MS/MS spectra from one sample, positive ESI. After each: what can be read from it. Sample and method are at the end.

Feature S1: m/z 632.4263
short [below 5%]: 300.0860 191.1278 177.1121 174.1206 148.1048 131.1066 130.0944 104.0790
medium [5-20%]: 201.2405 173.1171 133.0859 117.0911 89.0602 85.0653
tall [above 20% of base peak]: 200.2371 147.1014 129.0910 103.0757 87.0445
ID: Tentative composition C29H62NO13+. This scan alone may not settle the call. Estimated probability 0.85. It comes off at 4.2 min.
Fragment ions: m/z 85.0653 C5H9O+; m/z 87.0445 C4H7O2+; m/z 89.0602 C4H9O2+; m/z 103.0757 C5H11O2+; m/z 117.0911 C6H13O2+; m/z 129.0910 C7H13O2+; m/z 147.1014 C7H15O3+; m/z 173.1171 C9H17O3+; m/z 200.2371 C13H30N+

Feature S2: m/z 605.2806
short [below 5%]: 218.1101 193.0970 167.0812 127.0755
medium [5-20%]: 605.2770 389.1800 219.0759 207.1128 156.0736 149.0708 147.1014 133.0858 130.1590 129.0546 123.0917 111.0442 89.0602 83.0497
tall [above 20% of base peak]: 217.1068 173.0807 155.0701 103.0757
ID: Tentative composition C28H45O14+. This scan alone may not settle the call. Estimated probability 0.72. It comes off at 4.2 min.
Fragment ions: m/z 83.0497 C5H7O+; m/z 89.0602 C4H9O2+; m/z 103.0757 C5H11O2+; m/z 111.0442 C6H7O2+; m/z 127.0755 C7H11O2+; m/z 129.0546 C6H9O3+; m/z 147.1014 C7H15O3+; m/z 173.0807 C8H13O4+; m/z 217.1068 C10H17O5+; m/z 389.1800 C18H29O9+; m/z 605.2770 precursor

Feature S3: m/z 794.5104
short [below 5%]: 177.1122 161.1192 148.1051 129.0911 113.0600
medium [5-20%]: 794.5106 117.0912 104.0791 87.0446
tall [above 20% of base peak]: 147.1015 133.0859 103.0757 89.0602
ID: Tentative composition C36H76NO17+. Estimated probability 0.78. It comes off at 4.2 min.
Candidates for C36H72O17 [M+NH4]+, with the chance of each: C=CCOCCOCCOCCOCCOCCOCCOCCOCCOCCOCCOCCOCCOCCOCCOCCOCCOC: 0.39; C=COCCCOCCOCCOCCOCCOCCOCCOCCOCCOCCOCCOCCOCCOCCOCCOCCOC: 0.06; other: 0.55
Fragment ions: m/z 87.0446 C4H7O2+; m/z 89.0602 C4H9O2+; m/z 103.0757 C5H11O2+; m/z 113.0600 C6H9O2+; m/z 117.0912 C6H13O2+; m/z 147.1015 C7H15O3+; m/z 177.1122 C8H17O4+; m/z 794.5106 precursor

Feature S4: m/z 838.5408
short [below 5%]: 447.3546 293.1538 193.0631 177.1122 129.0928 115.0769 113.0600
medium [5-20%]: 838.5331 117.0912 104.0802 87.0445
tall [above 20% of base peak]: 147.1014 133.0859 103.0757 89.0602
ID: Likely formula C38H76O18 ([M+NH4]+, ion C38H80NO18+). Estimated probability 0.75. It comes off at 4.2 min.
Candidates for C38H76O18 [M+NH4]+, with the chance of each: C=CCOCCOCCOCCOCCOCCOCCOCCOCCOCCOCCOCCOCCOCCOCCOCCOCCOCCOC: 0.32; C=COCCCOCCOCCOCCOCCOCCOCCOCCOCCOCCOCCOCCOCCOCCOCCOCCOCCOC: 0.05; other: 0.63
Fragment ions: m/z 87.0445 C4H7O2+; m/z 89.0602 C4H9O2+; m/z 103.0757 C5H11O2+; m/z 113.0600 C6H9O2+; m/z 117.0912 C6H13O2+; m/z 147.1014 C7H15O3+; m/z 177.1122 C8H17O4+; m/z 838.5331 precursor

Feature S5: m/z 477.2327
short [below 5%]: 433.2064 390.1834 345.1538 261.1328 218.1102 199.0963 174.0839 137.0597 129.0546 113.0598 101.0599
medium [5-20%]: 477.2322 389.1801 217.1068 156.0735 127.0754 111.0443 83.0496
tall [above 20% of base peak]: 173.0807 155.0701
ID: Likely formula C22H36O11 ([M+H]+, ion C22H37O11+). Estimated probability 0.79. It comes off at 4.2 min.
Candidates for C22H36O11 [M+H]+, with the chance of each: O=C1CCCCC(=O)OCCOCCOC(=O)CCCCC(=O)OCCOCCOCCO1 (in silico): 0.20; other: 0.80
Fragment ions: m/z 83.0496 C5H7O+; m/z 111.0443 C6H7O2+; m/z 127.0754 C7H11O2+; m/z 173.0807 C8H13O4+; m/z 217.1068 C10H17O5+; m/z 261.1328 C12H21O6+; m/z 389.1801 C18H29O9+ (loss of C4H8O2); m/z 433.2064 C20H33O10+ (loss of C2H4O); m/z 477.2322 precursor

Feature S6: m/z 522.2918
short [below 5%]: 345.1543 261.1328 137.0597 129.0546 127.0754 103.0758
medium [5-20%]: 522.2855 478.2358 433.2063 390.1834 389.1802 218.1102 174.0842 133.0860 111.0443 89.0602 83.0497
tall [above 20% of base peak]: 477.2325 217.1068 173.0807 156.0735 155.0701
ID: Precursor loses C2H7N to 477.2325. By mass alone: 89.0602 C4H9O2+. Formula: undetermined. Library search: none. It comes off at 4.2 min.

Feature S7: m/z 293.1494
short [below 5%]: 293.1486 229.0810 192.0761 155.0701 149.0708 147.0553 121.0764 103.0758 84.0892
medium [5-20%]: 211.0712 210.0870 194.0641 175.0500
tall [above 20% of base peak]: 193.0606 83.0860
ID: By mass alone: 83.0860 C6H11+. Tentative formulas, best first: C15H21N2O4+ (score 0.36, explains 79%). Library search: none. It comes off at 4.2 min.

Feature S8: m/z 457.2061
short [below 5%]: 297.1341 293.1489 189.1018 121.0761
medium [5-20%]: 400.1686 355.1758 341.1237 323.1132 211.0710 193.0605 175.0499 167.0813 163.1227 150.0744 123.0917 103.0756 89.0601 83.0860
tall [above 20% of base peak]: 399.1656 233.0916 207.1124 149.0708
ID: By mass alone: 89.0601 C4H9O2+, 83.0860 C6H11+. Formula: undetermined. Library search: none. It comes off at 4.2 min.

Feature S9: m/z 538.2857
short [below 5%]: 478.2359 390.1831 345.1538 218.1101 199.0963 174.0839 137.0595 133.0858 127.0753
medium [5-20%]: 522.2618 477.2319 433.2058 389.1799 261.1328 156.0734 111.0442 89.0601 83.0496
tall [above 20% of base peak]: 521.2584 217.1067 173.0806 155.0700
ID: Likely formula C24H40O12 ([M+NH4]+, ion C24H44NO12+). Likely class: Carboxylic acids and derivatives. Estimated probability 0.88. It comes off at 4.3 min.
Fragment ions: m/z 83.0496 C5H7O+; m/z 89.0601 C4H9O2+; m/z 111.0442 C6H7O2+; m/z 127.0753 C7H11O2+; m/z 173.0806 C8H13O4+; m/z 217.1067 C10H17O5+; m/z 261.1328 C12H21O6+; m/z 345.1538 C16H25O8+; m/z 389.1799 C18H29O9+; m/z 433.2058 C20H33O10+; m/z 477.2319 C22H37O11+ (loss of C2H7NO); m/z 521.2584 C24H41O12+ (loss of NH3)

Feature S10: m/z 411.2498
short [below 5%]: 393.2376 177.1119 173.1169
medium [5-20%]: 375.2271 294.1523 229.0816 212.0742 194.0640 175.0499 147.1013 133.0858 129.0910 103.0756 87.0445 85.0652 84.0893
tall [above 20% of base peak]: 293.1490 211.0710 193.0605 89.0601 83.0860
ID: Tentative formulas, best first: C21H35N2O6+ (score 0.68, explains 90%). Top candidate: [M+H]+ of C21H34N2O6. Under C21H35N2O6+: fragments: 393.2376 C21H33N2O5+, 375.2271 C21H31N2O4+, 293.1490 C15H21N2O4+, 229.0816 C9H13N2O5+, 211.0710 C9H11N2O4+, 193.0605 C9H9N2O3+, 175.0499 C9H7N2O2+, 147.1013 C7H15O3+, 129.0910 C7H13O2+, 103.0756 C5H11O2+, 87.0445 C4H7O2+, 85.0652 C5H9O+, 83.0860 C6H11+. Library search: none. It comes off at 4.3 min.

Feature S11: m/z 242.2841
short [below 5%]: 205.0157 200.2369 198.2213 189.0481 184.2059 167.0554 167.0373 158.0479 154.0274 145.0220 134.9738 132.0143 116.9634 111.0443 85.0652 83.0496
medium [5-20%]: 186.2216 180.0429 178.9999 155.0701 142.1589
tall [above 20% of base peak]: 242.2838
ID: Tentative composition C16H36N+. It comes off at 4.3 min.

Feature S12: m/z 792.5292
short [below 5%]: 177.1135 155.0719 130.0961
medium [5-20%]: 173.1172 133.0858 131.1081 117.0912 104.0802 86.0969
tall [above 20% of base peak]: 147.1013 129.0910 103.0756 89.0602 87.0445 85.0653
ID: By mass alone: 89.0602 C4H9O2+, 87.0445 C4H7O2+, 86.0969 C5H12N+. Often a marker: 89.0602 (polyethylene glycol unit); isomers are possible. Formula: undetermined. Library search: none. It comes off at 4.3 min.

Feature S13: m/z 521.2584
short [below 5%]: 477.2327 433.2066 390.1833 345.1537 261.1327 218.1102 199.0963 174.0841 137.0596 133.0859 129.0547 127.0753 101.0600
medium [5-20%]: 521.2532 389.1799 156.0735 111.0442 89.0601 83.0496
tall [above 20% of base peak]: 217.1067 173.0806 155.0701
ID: Likely formula C24H40O12 ([M+H]+, ion C24H41O12+). Likely class: Carboxylic acids and derivatives. Estimated probability 0.77. It comes off at 4.3 min.
Fragment ions: m/z 83.0496 C5H7O+; m/z 89.0601 C4H9O2+; m/z 111.0442 C6H7O2+; m/z 127.0753 C7H11O2+; m/z 129.0547 C6H9O3+; m/z 173.0806 C8H13O4+; m/z 217.1067 C10H17O5+; m/z 261.1327 C12H21O6+; m/z 389.1799 C18H29O9+; m/z 433.2066 C20H33O10+ (loss of C4H8O2)

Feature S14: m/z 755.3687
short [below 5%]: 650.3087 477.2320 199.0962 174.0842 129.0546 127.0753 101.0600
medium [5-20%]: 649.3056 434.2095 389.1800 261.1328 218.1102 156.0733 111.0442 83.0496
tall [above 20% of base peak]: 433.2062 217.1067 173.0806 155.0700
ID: Likely formula C34H58O18 ([M+H]+, ion C34H59O18+). Estimated probability 0.72. It comes off at 4.3 min.
Fragment ions: m/z 83.0496 C5H7O+; m/z 111.0442 C6H7O2+; m/z 129.0546 C6H9O3+; m/z 173.0806 C8H13O4+; m/z 217.1067 C10H17O5+; m/z 261.1328 C12H21O6+; m/z 433.2062 C20H33O10+; m/z 649.3056 C30H49O15+

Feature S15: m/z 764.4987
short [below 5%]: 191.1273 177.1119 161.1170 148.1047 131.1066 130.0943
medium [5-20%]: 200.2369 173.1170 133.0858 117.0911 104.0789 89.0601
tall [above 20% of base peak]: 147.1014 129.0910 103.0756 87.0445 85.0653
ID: Likely formula C35H70O16 ([M+NH4]+, ion C35H74NO16+). Estimated probability 0.85. It comes off at 4.3 min.
Fragment ions: m/z 85.0653 C5H9O+; m/z 87.0445 C4H7O2+; m/z 89.0601 C4H9O2+; m/z 103.0756 C5H11O2+; m/z 117.0911 C6H13O2+; m/z 129.0910 C7H13O2+; m/z 131.1066 C7H15O2+; m/z 147.1014 C7H15O3+; m/z 173.1170 C9H17O3+; m/z 200.2369 C13H30N+

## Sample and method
Sample origin: Homo sapiens
Acquired on: Q Exactive
Study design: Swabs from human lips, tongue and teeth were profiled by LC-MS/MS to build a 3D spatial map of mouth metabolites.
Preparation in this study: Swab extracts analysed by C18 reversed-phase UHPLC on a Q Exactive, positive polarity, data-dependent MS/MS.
Material: mouth swab
Method: C18 RP-UHPLC, Q Exactive, positive mode
Title: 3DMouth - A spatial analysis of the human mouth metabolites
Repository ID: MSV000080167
